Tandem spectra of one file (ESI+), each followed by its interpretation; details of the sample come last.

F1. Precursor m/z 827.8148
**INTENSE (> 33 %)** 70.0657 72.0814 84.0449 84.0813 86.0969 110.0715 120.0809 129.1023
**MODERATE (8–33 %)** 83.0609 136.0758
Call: Low-mass fragments fit 120.0809 C8H10N+, 110.0715 C5H8N3+, 86.0969 C5H12N+, 84.0813 C5H10N+, 84.0449 C4H6NO+, 83.0609 C4H7N2+, 72.0814 C4H10N+, 70.0657 C4H8N+. Often a marker: 120.0809 (phenylalanine immonium), 110.0715 (histidine immonium), 86.0969 (leucine or isoleucine immonium); isomers are possible. Elutes at 155 s.

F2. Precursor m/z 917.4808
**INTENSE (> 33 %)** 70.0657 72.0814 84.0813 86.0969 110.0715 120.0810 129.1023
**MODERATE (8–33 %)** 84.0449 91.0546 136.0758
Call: Low-mass fragments fit 120.0810 C8H10N+, 110.0715 C5H8N3+, 91.0546 C7H7+, 86.0969 C5H12N+, 84.0813 C5H10N+, 84.0449 C4H6NO+, 72.0814 C4H10N+, 70.0657 C4H8N+. Often a marker: 120.0810 (phenylalanine immonium), 110.0715 (histidine immonium), 84.0813 (lysine or pipecolate immonium); isomers are possible. Elutes at 157 s.

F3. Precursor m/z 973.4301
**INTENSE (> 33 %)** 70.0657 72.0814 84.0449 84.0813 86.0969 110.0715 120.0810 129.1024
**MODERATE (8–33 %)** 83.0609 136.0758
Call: Low-mass fragments fit 120.0810 C8H10N+, 110.0715 C5H8N3+, 86.0969 C5H12N+, 84.0813 C5H10N+, 84.0449 C4H6NO+, 83.0609 C4H7N2+, 72.0814 C4H10N+, 70.0657 C4H8N+. Often a marker: 120.0810 (phenylalanine immonium), 110.0715 (histidine immonium), 84.0813 (lysine or pipecolate immonium); isomers are possible. Elutes at 159 s.

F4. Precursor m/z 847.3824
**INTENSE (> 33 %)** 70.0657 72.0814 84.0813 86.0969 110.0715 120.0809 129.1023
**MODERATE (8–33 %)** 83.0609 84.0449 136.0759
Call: Low-mass fragments fit 120.0809 C8H10N+, 110.0715 C5H8N3+, 86.0969 C5H12N+, 84.0813 C5H10N+, 84.0449 C4H6NO+, 83.0609 C4H7N2+, 72.0814 C4H10N+, 70.0657 C4H8N+. Often a marker: 120.0809 (phenylalanine immonium), 110.0715 (histidine immonium), 84.0813 (lysine or pipecolate immonium); isomers are possible. Elutes at 162 s.

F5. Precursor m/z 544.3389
**INTENSE (> 33 %)** 184.0732
**MODERATE (8–33 %)** 86.0968 [C5H12N+] 124.9999
**FAINT (≤ 8 %)** 60.0815 [C3H10N+]
Call: Tentative composition C26H52NNaO7P+. Another ion of the same compound would help confirm this. Elutes at 170 s.

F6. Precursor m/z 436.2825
**INTENSE (> 33 %)** 98.9844 [H4O4P+] 155.0103 [C3H8O5P+] 282.2784 [C18H36NO+ (loss of C3H7O5P)] 393.2394 [C19H38O6P+ (loss of C2H5N)] 436.2820 [C21H43NO6P+ precursor]
**MODERATE (8–33 %)** 57.0706 [C4H9+] 71.0860 [C5H11+] 95.0858 [C7H11+] 99.0444 [C5H7O2+] 313.2729 [C19H37O3+ (loss of C2H6NO3P)]
Call: Likely the lipid LPE 16:0 (C21H44NO7P, [M+H-H2O]+). Elutes at 175 s.

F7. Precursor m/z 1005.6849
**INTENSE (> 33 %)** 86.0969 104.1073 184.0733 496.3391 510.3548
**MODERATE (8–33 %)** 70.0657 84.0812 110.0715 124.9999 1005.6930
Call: Low-mass fragments fit 110.0715 C5H8N3+, 104.1073 C5H14NO+, 86.0969 C5H12N+, 84.0812 C5H10N+, 70.0657 C4H8N+. Often a marker: 104.1073 (choline), 70.0657 (proline immonium); isomers are possible. Elutes at 177 s.

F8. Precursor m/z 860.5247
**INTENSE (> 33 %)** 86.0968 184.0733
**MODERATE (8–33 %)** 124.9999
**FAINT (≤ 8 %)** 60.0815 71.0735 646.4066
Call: Low-mass fragments fit 86.0968 C5H12N+, 60.0815 C3H10N+. Elutes at 194 s.

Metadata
Species: Golden Syrian hamster
Acquired on: Q Exactive Plus
Preparation in this study: Tissue homogenized in water, then 50% methanol; pellet extracted with dichloromethane:methanol 3:1; extracts combined. Thermo Vanquish UHPLC, Kinetex C8 column, Q Exactive Plus, positive mode MS/MS.
This injection: method: C8 column, positive mode, Q Exactive Plus; health: infected with Leishmania donovani; material: liver; treatment: antibiotics
Dataset: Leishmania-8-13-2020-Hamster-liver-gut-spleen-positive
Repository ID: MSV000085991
